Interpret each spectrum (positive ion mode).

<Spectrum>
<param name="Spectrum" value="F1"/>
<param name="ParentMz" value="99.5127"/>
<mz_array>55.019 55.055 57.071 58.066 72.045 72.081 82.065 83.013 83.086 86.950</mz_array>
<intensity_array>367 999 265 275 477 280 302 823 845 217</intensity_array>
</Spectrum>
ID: Unassigned. It comes off at 467 s.

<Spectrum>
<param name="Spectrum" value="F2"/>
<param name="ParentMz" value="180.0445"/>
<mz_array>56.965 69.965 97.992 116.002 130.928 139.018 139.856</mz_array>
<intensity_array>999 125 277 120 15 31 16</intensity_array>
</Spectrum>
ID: Likely calcium adduct ion: CaC6H10N3O+. Estimated probability 0.90. It comes off at 468 s.

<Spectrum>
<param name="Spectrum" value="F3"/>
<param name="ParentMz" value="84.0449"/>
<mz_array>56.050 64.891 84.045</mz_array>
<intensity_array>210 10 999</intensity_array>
<annotation>"C3H6N+" "" "C4H6NO+ (precursor)"</annotation>
</Spectrum>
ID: Likely formula C4H5NO ([M+H]+, ion C4H6NO+). This scan alone may not settle the call. Estimated probability 0.71. It comes off at 467 s.

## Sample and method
MS platform: Q Exactive Plus
Sample: material: backyard soil; method: C18 reverse phase, positive mode, Q Exactive Plus; setting: city: Birmingham; state: AL; extract: methanol/dichloromethane/ethyl acetate/acetonitrile 1:1:1:1
Data set: Universtiy of Oklahoma USA soils 2019
